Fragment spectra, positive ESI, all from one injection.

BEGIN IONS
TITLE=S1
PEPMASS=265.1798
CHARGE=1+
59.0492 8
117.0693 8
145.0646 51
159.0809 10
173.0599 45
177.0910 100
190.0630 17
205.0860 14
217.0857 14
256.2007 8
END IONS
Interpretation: Tentative composition C16H25O3+. tR 546 s.
Peaks: 177.0910 C11H13O2+ loss of C5H12O; 145.0646 C10H9O+ loss of C6H16O2; 117.0693 C9H9+ loss of C7H16O3; 59.0492 C3H7O+

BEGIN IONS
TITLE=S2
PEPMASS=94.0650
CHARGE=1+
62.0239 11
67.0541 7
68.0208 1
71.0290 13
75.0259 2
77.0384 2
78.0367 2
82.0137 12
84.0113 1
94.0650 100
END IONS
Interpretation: The ion is C6H8N+. A better scan would help confirm this. tR 499 s.

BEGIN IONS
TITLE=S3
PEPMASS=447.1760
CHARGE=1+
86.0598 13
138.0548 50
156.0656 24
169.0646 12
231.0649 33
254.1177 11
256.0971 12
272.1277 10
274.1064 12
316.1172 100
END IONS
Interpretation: Tentative composition C22H27N2O8+. tR 584 s.
Peaks: 316.1172 C17H18NO5+ loss of C5H9NO3; 274.1064 C15H16NO4+ loss of C7H11NO4; 272.1277 C16H18NO3+ loss of C6H9NO5; 256.0971 C15H14NO3+ loss of C7H13NO5; 254.1177 C16H16NO2+ loss of C6H11NO6; 231.0649 C13H11O4+; 169.0646 C12H9O+; 156.0656 C7H10NO3+; 138.0548 C7H8NO2+; 86.0598 C4H8NO+

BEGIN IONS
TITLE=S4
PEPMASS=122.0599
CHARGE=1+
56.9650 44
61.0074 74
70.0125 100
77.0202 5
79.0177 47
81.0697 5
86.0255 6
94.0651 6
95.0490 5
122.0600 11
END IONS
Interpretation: The ion is C7H8NO+. tR 480 s.

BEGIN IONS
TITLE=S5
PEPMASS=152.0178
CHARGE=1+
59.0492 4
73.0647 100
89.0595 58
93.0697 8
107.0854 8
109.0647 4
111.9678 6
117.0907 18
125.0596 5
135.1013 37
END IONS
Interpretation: No confident match or formula. tR 451 s.

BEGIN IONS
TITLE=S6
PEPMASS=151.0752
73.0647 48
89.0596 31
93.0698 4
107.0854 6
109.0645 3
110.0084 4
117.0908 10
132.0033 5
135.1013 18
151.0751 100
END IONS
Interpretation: The ion is C9H11O2+. tR 519 s.

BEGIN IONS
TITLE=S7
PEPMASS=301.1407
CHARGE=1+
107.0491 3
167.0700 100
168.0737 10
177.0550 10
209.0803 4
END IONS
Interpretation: Tentative composition C16H22NaO4+. tR 513 s.
Peaks: 177.0550 C10H9O3+ loss of C6H13NaO; 167.0700 C9H11O3+ loss of C7H11NaO

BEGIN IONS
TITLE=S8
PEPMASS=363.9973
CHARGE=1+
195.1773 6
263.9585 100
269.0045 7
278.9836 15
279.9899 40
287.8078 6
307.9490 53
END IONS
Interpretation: Reads as inorganic or metal-containing ion. tR 453 s.

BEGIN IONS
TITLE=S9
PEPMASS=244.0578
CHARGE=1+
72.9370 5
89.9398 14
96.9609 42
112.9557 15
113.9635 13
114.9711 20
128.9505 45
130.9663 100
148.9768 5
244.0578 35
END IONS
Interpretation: The ion is C11H11NNaO4+. Another ion of the same compound would help confirm this. Some main peaks are unassigned, so the spectrum may be mixed. tR 462 s.

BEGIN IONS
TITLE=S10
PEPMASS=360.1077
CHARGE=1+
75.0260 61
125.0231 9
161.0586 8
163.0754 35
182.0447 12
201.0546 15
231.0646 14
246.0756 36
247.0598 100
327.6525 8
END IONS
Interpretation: Mass differences fit C5H7NO3 to 231.0646. Low-mass fragments fit 125.0231 C6H5O3+. tR 590 s.

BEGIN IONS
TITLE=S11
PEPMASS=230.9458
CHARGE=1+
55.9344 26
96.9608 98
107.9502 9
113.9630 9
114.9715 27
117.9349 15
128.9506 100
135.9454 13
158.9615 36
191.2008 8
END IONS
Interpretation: Reads as inorganic or metal-containing ion. tR 463 s.

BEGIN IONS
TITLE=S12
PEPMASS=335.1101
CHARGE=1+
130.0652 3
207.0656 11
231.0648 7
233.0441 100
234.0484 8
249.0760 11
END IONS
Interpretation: Tentative formulas, best first: C15H20NaO7+ (score 0.60, explains 67%). If right, neutral C15H20O7, [M+Na]+. If C15H20NaO7+: peaks explained: 249.0760 C13H13O5+, 233.0441 C12H9O5+, 231.0648 C13H11O4+, 207.0656 C11H11O4+. tR 591 s.

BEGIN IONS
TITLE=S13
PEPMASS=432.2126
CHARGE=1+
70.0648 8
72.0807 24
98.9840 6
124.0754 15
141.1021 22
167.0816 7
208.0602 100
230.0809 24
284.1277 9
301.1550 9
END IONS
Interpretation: Tentative formulas, best first: C22H30N3O6+ (score 0.55, explains 79%). If right, neutral C22H29N3O6, [M+H]+. If C22H30N3O6+: fragments: 301.1550 C17H21N2O3+, 284.1277 C17H18NO3+, 230.0809 C13H12NO3+, 208.0602 C10H10NO4+, 167.0816 C8H11N2O2+, 141.1021 C7H13N2O+, 124.0754 C7H10NO+, 72.0807 C4H10N+, 70.0648 C4H8N+. tR 482 s.

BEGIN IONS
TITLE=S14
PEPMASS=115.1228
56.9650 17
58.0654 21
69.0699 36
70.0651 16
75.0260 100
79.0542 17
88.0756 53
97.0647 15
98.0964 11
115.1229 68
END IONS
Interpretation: The ion is C6H15N2+. tR 464 s.

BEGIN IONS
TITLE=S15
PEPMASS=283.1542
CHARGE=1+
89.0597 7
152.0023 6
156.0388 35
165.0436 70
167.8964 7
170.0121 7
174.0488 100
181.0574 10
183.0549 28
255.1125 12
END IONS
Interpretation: Low-mass fragments fit 89.0597 C4H9O2+. tR 578 s.

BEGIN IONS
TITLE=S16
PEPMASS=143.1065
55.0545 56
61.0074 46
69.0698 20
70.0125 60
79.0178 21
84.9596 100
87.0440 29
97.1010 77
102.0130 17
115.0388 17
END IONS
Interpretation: Ion C8H15O2+, likely [M+H]+ of C8H14O2; structure open. tR 499 s.

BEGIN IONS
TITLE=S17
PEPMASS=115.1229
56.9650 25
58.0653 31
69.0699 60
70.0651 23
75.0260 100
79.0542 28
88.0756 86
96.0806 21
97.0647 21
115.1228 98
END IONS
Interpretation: The ion is C6H15N2+. tR 502 s.

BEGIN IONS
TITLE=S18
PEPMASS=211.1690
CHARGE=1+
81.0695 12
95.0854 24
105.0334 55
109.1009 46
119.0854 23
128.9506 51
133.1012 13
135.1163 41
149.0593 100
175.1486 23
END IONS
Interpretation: Ion C13H23O2+, likely [M+H]+ of C13H22O2; structure open. tR 537 s.

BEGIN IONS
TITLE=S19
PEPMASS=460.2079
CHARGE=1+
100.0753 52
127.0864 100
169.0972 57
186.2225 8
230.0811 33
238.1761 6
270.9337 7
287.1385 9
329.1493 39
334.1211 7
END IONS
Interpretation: Tentative formulas, best first: C23H30N3O7+ (score 0.73, explains 80%). If right, neutral C23H29N3O7, [M+H]+. If C23H30N3O7+: fragments: 329.1493 C18H21N2O4+, 287.1385 C16H19N2O3+, 230.0811 C13H12NO3+, 169.0972 C8H13N2O2+, 127.0864 C6H11N2O+, 100.0753 C5H10NO+. tR 583 s.

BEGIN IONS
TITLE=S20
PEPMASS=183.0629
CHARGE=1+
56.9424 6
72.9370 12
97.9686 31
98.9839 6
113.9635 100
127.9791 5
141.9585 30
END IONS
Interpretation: The ion is C7H12NaO4+. Another ion of the same compound would help confirm this. Some main peaks are unassigned, so the spectrum may be mixed. tR 485 s.

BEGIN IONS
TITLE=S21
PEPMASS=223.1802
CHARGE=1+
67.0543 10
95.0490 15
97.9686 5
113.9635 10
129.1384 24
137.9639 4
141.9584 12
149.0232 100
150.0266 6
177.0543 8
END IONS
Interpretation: Tentative composition C13H23N2O+. This spectrum alone may not be enough to confirm it. Some main peaks are unassigned, so the spectrum may be mixed. tR 515 s.

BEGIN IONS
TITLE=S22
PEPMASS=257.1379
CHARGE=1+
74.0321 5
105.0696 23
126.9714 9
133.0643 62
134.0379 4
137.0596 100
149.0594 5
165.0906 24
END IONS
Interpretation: Tentatively 2-[4-(3-Hydroxypropyl)-2-methoxyphenoxy]-1,3-propanediol, COc1cc(CCCO)ccc1OC(CO)CO (C13H20O5, [M+H]+). Likely class: Phenol ethers. tR 453 s.
Candidates for C13H20O5 [M+H]+, with the chance of each: 64% 2-[4-(3-Hydroxypropyl)-2-methoxyphenoxy]-1,3-propanediol, COc1cc(CCCO)ccc1OC(CO)CO; 36% not listed
Peaks: 165.0906 C10H13O2+ loss of C3H8O3; 137.0596 C8H9O2+ loss of C5H12O3; 133.0643 C9H9O+ loss of C4H12O4; 105.0696 C8H9+ loss of C5H12O5

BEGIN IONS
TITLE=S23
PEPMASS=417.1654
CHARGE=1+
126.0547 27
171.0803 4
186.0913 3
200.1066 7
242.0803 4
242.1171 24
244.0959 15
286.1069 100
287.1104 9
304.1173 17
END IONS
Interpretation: Tentative formulas, best first: C21H25N2O7+ (score 0.84, explains 91%). If right, neutral C21H24N2O7, [M+H]+. If C21H25N2O7+: fragments: 304.1173 C16H18NO5+, 286.1069 C16H16NO4+, 244.0959 C14H14NO3+, 242.1171 C15H16NO2+, 200.1066 C13H14NO+, 171.0803 C12H11O+, 126.0547 C6H8NO2+. tR 579 s.

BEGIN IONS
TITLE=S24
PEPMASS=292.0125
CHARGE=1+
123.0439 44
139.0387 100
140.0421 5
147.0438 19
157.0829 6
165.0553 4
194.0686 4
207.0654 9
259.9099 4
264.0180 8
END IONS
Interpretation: Tentative formulas, best first: C11H12Cl2NO4+ (score 0.13, explains 70%); C9H10NO8S+ (score 0.11, explains 57%). Low-mass fragments fit 139.0387 C7H7O3+, 123.0439 C7H7O2+. tR 478 s.

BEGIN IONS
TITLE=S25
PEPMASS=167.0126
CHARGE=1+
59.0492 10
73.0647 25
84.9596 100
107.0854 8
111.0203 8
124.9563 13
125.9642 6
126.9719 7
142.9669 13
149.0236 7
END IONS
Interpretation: Low-mass fragments fit 59.0492 C3H7O+. tR 584 s.

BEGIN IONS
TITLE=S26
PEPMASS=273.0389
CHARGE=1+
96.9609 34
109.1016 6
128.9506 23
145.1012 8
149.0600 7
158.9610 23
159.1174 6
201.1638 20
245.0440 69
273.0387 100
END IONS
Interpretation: Tentative composition C14H9O6+. tR 580 s.

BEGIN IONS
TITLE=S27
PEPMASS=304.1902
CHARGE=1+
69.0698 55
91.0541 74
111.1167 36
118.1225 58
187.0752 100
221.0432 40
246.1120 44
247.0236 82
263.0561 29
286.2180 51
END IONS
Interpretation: Tentative composition C18H26NO3+. tR 589 s.
Peaks: 246.1120 C14H16NO3+ loss of C4H10; 187.0752 C12H11O2+ loss of C6H15NO; 118.1225 C6H16NO+ loss of C12H10O2; 111.1167 C8H15+ loss of C10H11NO3; 91.0541 C7H7+; 69.0698 C5H9+

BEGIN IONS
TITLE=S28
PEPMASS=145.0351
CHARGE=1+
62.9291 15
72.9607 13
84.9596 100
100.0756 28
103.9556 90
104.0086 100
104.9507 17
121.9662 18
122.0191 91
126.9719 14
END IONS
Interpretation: No confident match or formula. tR 507 s.

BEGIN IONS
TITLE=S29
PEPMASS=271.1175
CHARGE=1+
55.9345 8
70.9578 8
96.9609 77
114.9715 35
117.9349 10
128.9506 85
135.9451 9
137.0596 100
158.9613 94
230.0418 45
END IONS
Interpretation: The ion is C13H19O6+. A better scan would help confirm this. Some main peaks are unassigned, so the spectrum may be mixed. tR 473 s.

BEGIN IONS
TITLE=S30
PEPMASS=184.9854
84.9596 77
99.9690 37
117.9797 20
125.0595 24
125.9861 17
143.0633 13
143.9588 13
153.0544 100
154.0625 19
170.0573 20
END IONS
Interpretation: Reads as inorganic or metal-containing ion. tR 513 s.

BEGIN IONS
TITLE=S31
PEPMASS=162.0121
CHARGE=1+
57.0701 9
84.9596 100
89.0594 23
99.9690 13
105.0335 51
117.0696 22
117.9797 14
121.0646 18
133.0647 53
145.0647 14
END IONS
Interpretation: Not annotated. tR 475 s.

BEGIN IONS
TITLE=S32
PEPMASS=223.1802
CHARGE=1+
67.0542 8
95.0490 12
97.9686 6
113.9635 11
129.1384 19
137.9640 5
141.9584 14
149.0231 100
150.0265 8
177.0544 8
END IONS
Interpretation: Tentative composition C13H23N2O+. This spectrum alone may not be enough to confirm it. Some main peaks are unassigned, so the spectrum may be mixed. tR 547 s.

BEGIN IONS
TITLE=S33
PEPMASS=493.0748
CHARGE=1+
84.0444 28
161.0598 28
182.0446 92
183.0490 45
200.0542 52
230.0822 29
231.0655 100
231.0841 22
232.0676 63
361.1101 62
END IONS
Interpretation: Low-mass fragments fit 84.0444 C4H6NO+. tR 590 s.

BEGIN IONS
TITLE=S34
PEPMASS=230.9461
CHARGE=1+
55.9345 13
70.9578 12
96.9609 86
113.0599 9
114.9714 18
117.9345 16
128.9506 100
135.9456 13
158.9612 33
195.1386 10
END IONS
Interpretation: Reads as inorganic or metal-containing ion. tR 516 s.

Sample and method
The study covers: Aspergillaceae sp., Meruliaceae sp.
Instrument: Q Exactive Plus
Study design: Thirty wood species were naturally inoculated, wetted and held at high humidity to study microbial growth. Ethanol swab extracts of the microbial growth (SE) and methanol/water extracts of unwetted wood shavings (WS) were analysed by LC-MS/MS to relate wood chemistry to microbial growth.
Method: reverse phase LC-MS/MS, Q Exactive Plus
Material: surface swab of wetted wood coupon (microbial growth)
Extract: ethanol swab extract
Project: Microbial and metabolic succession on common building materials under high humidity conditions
Keywords: metabolomics, built environment, wood
